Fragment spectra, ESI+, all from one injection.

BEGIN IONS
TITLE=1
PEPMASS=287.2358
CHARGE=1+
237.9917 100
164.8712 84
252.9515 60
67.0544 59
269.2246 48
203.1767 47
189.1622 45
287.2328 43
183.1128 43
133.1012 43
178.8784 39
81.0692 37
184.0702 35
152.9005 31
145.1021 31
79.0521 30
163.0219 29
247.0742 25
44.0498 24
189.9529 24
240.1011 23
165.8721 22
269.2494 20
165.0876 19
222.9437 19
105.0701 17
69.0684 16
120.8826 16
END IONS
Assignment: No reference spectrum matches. No confident formula. Mass differences fit H2O to 269.2246. Fragments with one fitting formula: 145.1021 C11H13+, 133.1012 C10H13+, 105.0701 C8H9+, 67.0544 C5H7+, 44.0498 C2H6N+.

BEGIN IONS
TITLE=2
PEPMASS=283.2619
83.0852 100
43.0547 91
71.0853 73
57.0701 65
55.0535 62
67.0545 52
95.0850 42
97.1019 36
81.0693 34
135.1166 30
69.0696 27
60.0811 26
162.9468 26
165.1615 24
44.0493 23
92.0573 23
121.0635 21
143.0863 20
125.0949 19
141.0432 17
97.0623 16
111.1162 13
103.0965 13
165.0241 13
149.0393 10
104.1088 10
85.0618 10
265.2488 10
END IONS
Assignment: Probably FA 18:1, C18H34O2, as [M+H]+.
Annotated peaks: 135.1166 = C10H15+ | 125.0949 = C8H13O+ | 111.1162 = C8H15+ | 97.1019 = C7H13+ | 95.0850 = C7H11+ | 83.0852 = C6H11+ | 81.0693 = C6H9+ | 71.0853 = C5H11+ | 69.0696 = C5H9+ | 67.0545 = C5H7+ | 57.0701 = C4H9+ | 55.0535 = C4H7+ | 43.0547 = C3H7+

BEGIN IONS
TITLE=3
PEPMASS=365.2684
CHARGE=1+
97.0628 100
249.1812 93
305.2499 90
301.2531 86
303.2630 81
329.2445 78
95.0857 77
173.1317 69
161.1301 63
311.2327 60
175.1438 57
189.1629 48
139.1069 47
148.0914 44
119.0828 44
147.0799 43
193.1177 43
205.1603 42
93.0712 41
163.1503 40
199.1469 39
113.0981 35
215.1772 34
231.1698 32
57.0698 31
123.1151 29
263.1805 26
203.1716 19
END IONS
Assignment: Ion C22H37O4+, likely [M+H]+ of C22H36O4; structure open.

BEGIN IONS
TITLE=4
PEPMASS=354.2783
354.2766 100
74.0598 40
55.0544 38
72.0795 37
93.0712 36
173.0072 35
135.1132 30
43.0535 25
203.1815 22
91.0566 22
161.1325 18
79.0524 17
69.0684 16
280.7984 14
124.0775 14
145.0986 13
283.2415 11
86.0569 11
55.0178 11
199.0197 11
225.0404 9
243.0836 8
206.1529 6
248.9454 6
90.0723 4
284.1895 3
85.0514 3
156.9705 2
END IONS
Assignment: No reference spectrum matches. Candidate ion formulas, none certain: C24H36NO+ (38% of fragment height). Fragments with one fitting formula: 161.1325 C12H17+, 74.0598 C3H8NO+, 72.0795 C4H10N+, 55.0544 C4H7+, 55.0178 C3H3O+, 43.0535 C3H7+.

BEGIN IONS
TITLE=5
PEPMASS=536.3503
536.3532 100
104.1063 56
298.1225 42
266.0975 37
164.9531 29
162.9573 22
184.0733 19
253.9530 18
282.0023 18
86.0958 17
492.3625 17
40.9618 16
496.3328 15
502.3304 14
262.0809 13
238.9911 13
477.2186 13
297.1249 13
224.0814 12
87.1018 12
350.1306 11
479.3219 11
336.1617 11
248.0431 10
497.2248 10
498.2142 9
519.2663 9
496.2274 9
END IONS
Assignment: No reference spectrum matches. No confident formula. Fragments with one fitting formula: 104.1063 C5H14NO+, 86.0958 C5H12N+. Possible markers: 104.1063 (choline).

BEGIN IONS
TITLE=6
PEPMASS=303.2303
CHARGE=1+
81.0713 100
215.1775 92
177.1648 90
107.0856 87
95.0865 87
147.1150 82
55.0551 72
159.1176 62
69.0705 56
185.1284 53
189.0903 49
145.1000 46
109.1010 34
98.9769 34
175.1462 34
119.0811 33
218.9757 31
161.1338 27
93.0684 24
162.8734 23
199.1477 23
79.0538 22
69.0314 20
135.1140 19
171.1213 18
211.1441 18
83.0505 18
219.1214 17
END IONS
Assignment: Tentative composition C20H31O2+. This scan alone may not settle the call.

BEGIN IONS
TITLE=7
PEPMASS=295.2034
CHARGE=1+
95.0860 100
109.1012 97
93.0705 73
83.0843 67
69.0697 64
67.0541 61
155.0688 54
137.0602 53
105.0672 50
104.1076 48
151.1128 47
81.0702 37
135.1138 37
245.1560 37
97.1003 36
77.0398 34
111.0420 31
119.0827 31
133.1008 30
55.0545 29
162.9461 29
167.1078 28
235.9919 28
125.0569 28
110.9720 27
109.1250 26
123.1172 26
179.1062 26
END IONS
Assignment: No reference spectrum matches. Candidate ion formulas, none certain: C16H27N2O3+ (68% of fragment height). Fragments with one fitting formula: 133.1008 C10H13+, 123.1172 C9H15+, 109.1012 C8H13+, 104.1076 C5H14NO+, 97.1003 C7H13+, 95.0860 C7H11+, 93.0705 C7H9+, 83.0843 C6H11+, 81.0702 C6H9+, 69.0697 C5H9+, 67.0541 C5H7+, 55.0545 C4H7+. Possible markers: 104.1076 (choline).

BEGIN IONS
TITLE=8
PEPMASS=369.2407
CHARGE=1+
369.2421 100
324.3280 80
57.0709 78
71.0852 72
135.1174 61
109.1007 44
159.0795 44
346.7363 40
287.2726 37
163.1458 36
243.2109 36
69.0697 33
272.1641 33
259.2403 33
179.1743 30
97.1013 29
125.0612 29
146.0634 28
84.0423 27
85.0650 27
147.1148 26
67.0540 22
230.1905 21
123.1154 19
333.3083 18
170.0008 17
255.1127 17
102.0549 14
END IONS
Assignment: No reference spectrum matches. No confident formula. Fragments with one fitting formula: 135.1174 C10H15+, 109.1007 C8H13+, 102.0549 C4H8NO2+, 97.1013 C7H13+, 71.0852 C5H11+, 69.0697 C5H9+, 67.0540 C5H7+, 57.0709 C4H9+.

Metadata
Species: Homo sapiens
Acquired on: 6545 Q-TOF LC/MS
Study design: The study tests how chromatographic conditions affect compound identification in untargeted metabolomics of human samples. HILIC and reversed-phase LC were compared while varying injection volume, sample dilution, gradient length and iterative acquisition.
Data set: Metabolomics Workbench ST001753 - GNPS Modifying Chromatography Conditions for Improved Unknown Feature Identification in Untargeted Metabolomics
Tags: GNPS
MassIVE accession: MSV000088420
